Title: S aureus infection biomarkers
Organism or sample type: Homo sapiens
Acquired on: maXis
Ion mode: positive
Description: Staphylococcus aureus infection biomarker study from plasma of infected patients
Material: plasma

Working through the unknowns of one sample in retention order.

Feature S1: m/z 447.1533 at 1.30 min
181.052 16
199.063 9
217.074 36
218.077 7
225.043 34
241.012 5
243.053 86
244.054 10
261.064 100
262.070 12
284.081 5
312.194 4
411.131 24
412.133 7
Reads as metal adduct ion.

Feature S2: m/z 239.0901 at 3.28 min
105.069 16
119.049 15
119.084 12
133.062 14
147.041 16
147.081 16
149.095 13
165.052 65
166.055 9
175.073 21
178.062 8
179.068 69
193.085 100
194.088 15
Ion C12H15O5+, likely [M+H]+ of C12H14O5; structure open.
Peak formulas, by exact mass: m/z 105.069 C8H9+ (C4H6O5 lost); m/z 119.049 C8H7O+ (C4H8O4 lost); m/z 119.084 C9H11+ (C3H4O5 lost); m/z 147.081 C10H11O+ (C2H4O4 lost); m/z 149.095 C10H13O+ (C2H2O4 lost); m/z 175.073 C11H11O2+ (CH2O2 + H2O lost); m/z 179.068 C10H11O3+ (C2H4O2 lost); m/z 193.085 C11H13O3+ (CH2O2 lost)
Ranked candidates for C12H14O5 [M+H]+: 3-carboxy-4-methyl-5-propylene-2-furanpropanoic acid, CC=Cc1oc(CCC(=O)O)c(C(=O)O)c1C, p=40%; 3,4-dimethyl-5-carboxyethyl-2-furanacrylic acid, Cc1c(C=CC(=O)O)oc(CCC(=O)O)c1C, p=5%; other, p=55%

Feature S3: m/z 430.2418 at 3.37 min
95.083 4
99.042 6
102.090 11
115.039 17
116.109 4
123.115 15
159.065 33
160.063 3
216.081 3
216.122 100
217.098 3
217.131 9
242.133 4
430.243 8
[M+H]+ of C21H35NO8, probably COC(=O)CCC(=O)OCCN1C(C)(C)CC(OC(=O)CCC(=O)OC)CC1(C)C. Likely class: Carboxylic acids and derivatives.
Peak formulas, by exact mass: m/z 99.042 C5H7O2+; m/z 102.090 C5H12NO+; m/z 115.039 C5H7O3+; m/z 123.115 C9H15+; m/z 159.065 C7H11O4+; m/z 216.122 C10H18NO4+; m/z 430.243 precursor
Ranked candidates for C21H35NO8 [M+H]+: COC(=O)CCC(=O)OCCN1C(C)(C)CC(OC(=O)CCC(=O)OC)CC1(C)C, p=77%; other, p=23%

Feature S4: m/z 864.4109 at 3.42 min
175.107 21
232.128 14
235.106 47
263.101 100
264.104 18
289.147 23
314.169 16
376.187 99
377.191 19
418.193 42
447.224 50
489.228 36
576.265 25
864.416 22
Best ion formula, uncertain: C38H58N9O14+.
Peak formulas, by exact mass: m/z 175.107 C7H15N2O3+; m/z 864.416 precursor
Ranked candidates for C38H57N9O14 [M+H]+: CC(C)CC(NC(=O)C(Cc1ccccc1)NC(=O)C(N)CC(=O)O)C(=O)NC(C)C(=O)NC(CCC(=O)O)C(=O)NCC(=O)NCC(=O)NCC(=O)NC(C(=O)O)C(C)C (in silico), p=15%; other, p=85%

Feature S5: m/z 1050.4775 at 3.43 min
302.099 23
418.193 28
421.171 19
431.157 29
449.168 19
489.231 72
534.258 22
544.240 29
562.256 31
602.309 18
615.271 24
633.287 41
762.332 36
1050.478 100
Best ion formula, uncertain: C45H68N11O18+.

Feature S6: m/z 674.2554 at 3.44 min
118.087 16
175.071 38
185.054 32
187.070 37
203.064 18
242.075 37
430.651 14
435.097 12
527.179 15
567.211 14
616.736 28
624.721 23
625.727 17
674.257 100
Fragments with one fitting formula: 118.087 C5H12NO2+.

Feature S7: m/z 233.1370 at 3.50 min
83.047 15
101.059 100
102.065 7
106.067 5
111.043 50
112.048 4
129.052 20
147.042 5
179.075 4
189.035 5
Tentative formulas, best first: C11H21O5+ 0.11.

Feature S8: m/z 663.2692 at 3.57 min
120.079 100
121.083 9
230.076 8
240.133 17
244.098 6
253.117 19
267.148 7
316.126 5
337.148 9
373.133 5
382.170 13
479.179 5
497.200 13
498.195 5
No annotation.

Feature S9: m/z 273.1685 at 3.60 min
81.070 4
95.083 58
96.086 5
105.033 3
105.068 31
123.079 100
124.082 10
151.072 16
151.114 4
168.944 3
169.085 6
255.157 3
Best ion formula, uncertain: C14H25O5+.
Peak formulas, by exact mass: m/z 95.083 C7H11+ (C7H14O5 lost); m/z 105.068 C8H9+ (C6H16O5 lost); m/z 123.079 C8H11O+ (C6H14O4 lost); m/z 169.085 C9H13O3+ (C5H12O2 lost)

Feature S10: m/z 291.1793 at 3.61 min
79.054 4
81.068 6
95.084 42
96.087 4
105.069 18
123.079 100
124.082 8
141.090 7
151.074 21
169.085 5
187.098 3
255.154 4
Tentative formulas, best first: C14H27O6+ 0.45.

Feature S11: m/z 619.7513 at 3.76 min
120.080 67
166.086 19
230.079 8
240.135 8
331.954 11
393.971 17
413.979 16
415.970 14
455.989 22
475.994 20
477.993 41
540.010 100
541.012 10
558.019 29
Reads as inorganic or metal-containing ion.

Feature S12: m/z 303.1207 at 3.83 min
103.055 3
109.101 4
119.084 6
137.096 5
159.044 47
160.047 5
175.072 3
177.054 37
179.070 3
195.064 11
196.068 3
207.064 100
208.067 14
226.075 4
[M+H-H2O]+ of C17H20O6; best candidate, uncertain: mycophenolic acid, COc1c(C)c2c(c(O)c1CC=C(C)CCC(=O)O)C(=O)OC2. Likely class: Isocoumarans.
Peak formulas, by exact mass: m/z 119.084 C9H11+ (C8H8O5 lost); m/z 137.096 C9H13O+ (C8H6O4 lost); m/z 159.044 C10H7O2+ (C7H12O3 lost); m/z 177.054 C10H9O3+ (C7H10O2 lost); m/z 195.064 C10H11O4+ (C7H8O lost); m/z 207.064 C11H11O4+ (C6H8O lost)
Ranked candidates for C17H20O6 [M+H-H2O]+: mycophenolic acid, COc1c(C)c2c(c(O)c1CC=C(C)CCC(=O)O)C(=O)OC2, p=54%; COc1c(C)c2c(c(O)c1CC=C(C)CCC(=O)O)CC(=O)O2, p=3%; other, p=43%

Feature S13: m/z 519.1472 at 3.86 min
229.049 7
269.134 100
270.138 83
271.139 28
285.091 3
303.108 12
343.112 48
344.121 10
Tentatively mycophenolic acid acyl glucuronide, COc1c(C)c2c(c(O)c1CC=C(C)CCC(=O)OC1OC(C(=O)O)C(O)C(O)C1O)C(=O)OC2 or a related isomer (C23H28O12, [M+Na]+). Likely class: Organooxygen compounds. A better scan would help confirm this.
Peak formulas, by exact mass: m/z 229.049 C13H9O4+; m/z 303.108 C13H19O8+; m/z 343.112 C17H20NaO6+ (C6H8O6 lost)
Ranked candidates for C23H28O12 [M+Na]+: mycophenolic acid acyl glucuronide, COc1c(C)c2c(c(O)c1CC=C(C)CCC(=O)OC1OC(C(=O)O)C(O)C(O)C1O)C(=O)OC2, p=69%; mycophenolic acid glucuronide, COc1c(C)c2c(c(OC3OC(C(=O)O)C(O)C(O)C3O)c1CC=C(C)CCC(=O)O)C(=O)OC2, p=10%; other, p=21%

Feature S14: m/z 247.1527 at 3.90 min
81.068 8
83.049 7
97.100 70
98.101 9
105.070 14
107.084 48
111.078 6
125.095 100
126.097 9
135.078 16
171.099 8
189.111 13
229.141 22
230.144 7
[M+H]+ of C12H22O5; best candidate, uncertain: 9-(3-hydroxypropoxy)-9-oxononanoic acid, O=C(O)CCCCCCCC(=O)OCCCO.
Peak formulas, by exact mass: m/z 81.068 C6H9+ (C6H14O5 lost); m/z 83.049 C5H7O+ (C7H16O4 lost); m/z 97.100 C7H13+ (C5H10O5 lost); m/z 105.070 C8H9+ (C4H14O5 lost); m/z 107.084 C8H11+ (C4H12O5 lost); m/z 111.078 C7H11O+ (C5H12O4 lost); m/z 125.095 C8H13O+ (C4H10O4 lost); m/z 135.078 C9H11O+ (C3H12O4 lost); m/z 171.099 C9H15O3+ (C3H8O2 lost); m/z 189.111 C9H17O4+ (C3H6O lost); m/z 229.141 C12H21O4+ (H2O lost)
Ranked candidates for C12H22O5 [M+H]+: 9-(3-hydroxypropoxy)-9-oxononanoic acid, O=C(O)CCCCCCCC(=O)OCCCO, p=63%; 9-(2-hydroxypropoxy)-9-oxononanoic acid, CC(O)COC(=O)CCCCCCCC(=O)O, p=7%; other, p=30%

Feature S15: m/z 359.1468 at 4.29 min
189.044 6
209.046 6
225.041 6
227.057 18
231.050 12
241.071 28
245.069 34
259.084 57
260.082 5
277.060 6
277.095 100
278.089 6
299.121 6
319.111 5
Tentative formulas, best first: C15H23N2O8+ 0.15.

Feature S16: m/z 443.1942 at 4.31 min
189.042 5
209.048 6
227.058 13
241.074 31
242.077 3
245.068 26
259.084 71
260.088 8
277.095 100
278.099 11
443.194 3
Tentative formulas, best first: C22H27N4O6+ 0.19.

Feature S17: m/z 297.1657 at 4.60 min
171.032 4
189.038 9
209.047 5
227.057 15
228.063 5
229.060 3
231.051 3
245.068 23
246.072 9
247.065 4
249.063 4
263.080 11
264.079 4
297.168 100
Ion formula C14H26NaO5+; adduct and structure open. Another ion of the same compound would help confirm this.

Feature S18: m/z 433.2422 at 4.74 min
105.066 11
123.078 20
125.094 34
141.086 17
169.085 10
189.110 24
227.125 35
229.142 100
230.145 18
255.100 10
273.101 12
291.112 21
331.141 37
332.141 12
No confident match or formula.

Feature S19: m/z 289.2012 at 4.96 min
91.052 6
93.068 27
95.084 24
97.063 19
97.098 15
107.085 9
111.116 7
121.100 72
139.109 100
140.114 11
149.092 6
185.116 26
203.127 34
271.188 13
[M+H]+ of C15H28O5; best candidate, uncertain: neopentyl glycol sebacate, CC(C)(CO)COC(=O)CCCCCCCCC(=O)O.
Peak formulas, by exact mass: m/z 93.068 C7H9+ (C8H20O5 lost); m/z 95.084 C7H11+ (C8H18O5 lost); m/z 97.063 C6H9O+ (C9H20O4 lost); m/z 107.085 C8H11+ (C7H18O5 lost); m/z 111.116 C8H15+ (C7H14O5 lost); m/z 121.100 C9H13+ (C6H16O5 lost); m/z 139.109 C9H15O+ (C6H14O4 lost); m/z 185.116 C10H17O3+ (C5H12O2 lost); m/z 203.127 C10H19O4+ (C5H10O lost); m/z 271.188 C15H27O4+ (H2O lost)
Ranked candidates for C15H28O5 [M+H]+: neopentyl glycol sebacate, CC(C)(CO)COC(=O)CCCCCCCCC(=O)O, p=56%; other, p=44%

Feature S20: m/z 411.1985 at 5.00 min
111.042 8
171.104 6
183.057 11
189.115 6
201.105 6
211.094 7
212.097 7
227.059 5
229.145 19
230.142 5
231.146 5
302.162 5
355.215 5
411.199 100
Ion formula C19H32NaO8+; adduct and structure open. A better scan would help confirm this.

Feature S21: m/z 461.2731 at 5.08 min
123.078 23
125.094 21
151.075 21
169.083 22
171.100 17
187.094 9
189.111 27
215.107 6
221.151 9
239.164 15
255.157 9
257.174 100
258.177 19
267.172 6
Ion C23H41O9+, likely [M+H]+ of C23H40O9; structure open. A better scan would help confirm this.
Peak formulas, by exact mass: m/z 123.078 C8H11O+; m/z 125.094 C8H13O+; m/z 151.075 C9H11O2+; m/z 169.083 C9H13O3+; m/z 171.100 C9H15O3+; m/z 187.094 C9H15O4+; m/z 189.111 C9H17O4+; m/z 215.107 C14H15O2+; m/z 221.151 C14H21O2+; m/z 239.164 C14H23O3+; m/z 255.157 C14H23O4+; m/z 257.174 C14H25O4+

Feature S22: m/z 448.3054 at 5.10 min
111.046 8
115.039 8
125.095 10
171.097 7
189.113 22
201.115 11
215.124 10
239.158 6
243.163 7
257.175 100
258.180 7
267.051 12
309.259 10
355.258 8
Ion C26H42NO5+, likely [M+H]+ of C26H41NO5; structure open. Likely class: Steroids and steroid derivatives. A better scan would help confirm this.
Peak formulas, by exact mass: m/z 115.039 C5H7O3+; m/z 125.095 C8H13O+; m/z 189.113 C9H17O4+; m/z 257.175 C14H25O4+ (C12H17NO lost); m/z 309.259 C23H33+ (C3H9NO5 lost); m/z 355.258 C24H35O2+ (C2H7NO3 lost)
Ranked candidates for C26H41NO5 [M+H]+: CC(CCC(=O)NCC(=O)O)C1CCC2C3CCC4CC(O)CCC4(C)C3CC(=O)C12C (in silico), p=11%; other, p=89%

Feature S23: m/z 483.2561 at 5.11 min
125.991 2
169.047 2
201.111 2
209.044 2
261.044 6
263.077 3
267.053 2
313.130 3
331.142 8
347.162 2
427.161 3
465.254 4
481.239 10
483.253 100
Ion formula C23H40NaO9+; adduct and structure open. Another ion of the same compound would help confirm this.

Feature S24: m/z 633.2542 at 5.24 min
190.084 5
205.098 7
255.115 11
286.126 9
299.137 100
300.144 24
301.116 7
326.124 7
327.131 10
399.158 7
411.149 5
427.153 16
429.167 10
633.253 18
Best ion formula, uncertain: C33H37N4O9+.
Peak formulas, by exact mass: m/z 190.084 C11H12NO2+; m/z 300.144 C14H22NO6+; m/z 399.158 C26H23O4+; m/z 633.253 precursor

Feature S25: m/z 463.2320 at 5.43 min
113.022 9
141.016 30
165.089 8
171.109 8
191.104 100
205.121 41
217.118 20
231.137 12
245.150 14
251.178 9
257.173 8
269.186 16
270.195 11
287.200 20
Ion formula C25H35O8+; adduct and structure open. A better scan would help confirm this.
Peak formulas, by exact mass: m/z 113.022 C5H5O3+; m/z 141.016 C6H5O4+; m/z 165.089 C10H13O2+; m/z 191.104 C12H15O2+; m/z 205.121 C13H17O2+; m/z 231.137 C15H19O2+; m/z 245.150 C16H21O2+; m/z 251.178 C19H23+; m/z 257.173 C14H25O4+; m/z 269.186 C19H25O+ (C6H10O7 lost); m/z 287.200 C19H27O2+ (C6H8O6 lost)

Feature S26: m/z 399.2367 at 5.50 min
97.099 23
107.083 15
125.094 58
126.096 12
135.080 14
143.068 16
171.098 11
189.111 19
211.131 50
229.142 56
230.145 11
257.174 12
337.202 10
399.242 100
Best ion formula, uncertain: C21H35O7+. Another ion of the same compound would help confirm this.
Peak formulas, by exact mass: m/z 97.099 C7H13+; m/z 125.094 C8H13O+; m/z 135.080 C9H11O+; m/z 143.068 C7H11O3+; m/z 189.111 C9H17O4+; m/z 211.131 C12H19O3+ (C9H16O4 lost); m/z 229.142 C12H21O4+ (C9H14O3 lost); m/z 257.174 C14H25O4+ (C7H10O3 lost); m/z 337.202 C19H29O5+ (C2H6O2 lost)

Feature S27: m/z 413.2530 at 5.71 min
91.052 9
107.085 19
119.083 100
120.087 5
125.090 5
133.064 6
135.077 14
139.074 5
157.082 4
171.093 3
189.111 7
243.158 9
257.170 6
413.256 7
Ion formula C22H37O7+; adduct and structure open. Another ion of the same compound would help confirm this. Some main peaks are unassigned, so the spectrum may be mixed.

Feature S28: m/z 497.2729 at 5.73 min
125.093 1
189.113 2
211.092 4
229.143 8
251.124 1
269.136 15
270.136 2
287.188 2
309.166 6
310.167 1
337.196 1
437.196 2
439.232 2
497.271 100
Ion C24H42NaO9+, likely [M+Na]+ of C24H42O9; structure open. Another ion of the same compound would help confirm this.
Peak formulas, by exact mass: m/z 125.093 C6H14NaO+; m/z 189.113 C9H17O4+; m/z 211.092 C9H16NaO4+; m/z 229.143 C12H21O4+; m/z 497.271 precursor

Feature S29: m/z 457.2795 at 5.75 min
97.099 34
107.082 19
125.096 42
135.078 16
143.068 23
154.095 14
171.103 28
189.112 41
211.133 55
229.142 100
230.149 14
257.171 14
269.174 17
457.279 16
Best ion formula, uncertain: C24H41O8+.
Peak formulas, by exact mass: m/z 97.099 C7H13+; m/z 125.096 C8H13O+; m/z 135.078 C9H11O+; m/z 143.068 C7H11O3+; m/z 171.103 C9H15O3+; m/z 189.112 C9H17O4+; m/z 211.133 C12H19O3+; m/z 229.142 C12H21O4+; m/z 257.171 C14H25O4+; m/z 269.174 C15H25O4+ (C9H16O4 lost); m/z 457.279 precursor
